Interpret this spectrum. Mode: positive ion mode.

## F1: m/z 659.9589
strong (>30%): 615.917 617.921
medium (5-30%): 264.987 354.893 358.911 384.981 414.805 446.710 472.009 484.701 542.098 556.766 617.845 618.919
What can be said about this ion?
Likely inorganic or metal-containing ion. Retention 1.5 min.

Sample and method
Acquired on: maXis
Sample metadata: method: C18 reversed phase, ESI, maXis Q-TOF; run type: standard
Project: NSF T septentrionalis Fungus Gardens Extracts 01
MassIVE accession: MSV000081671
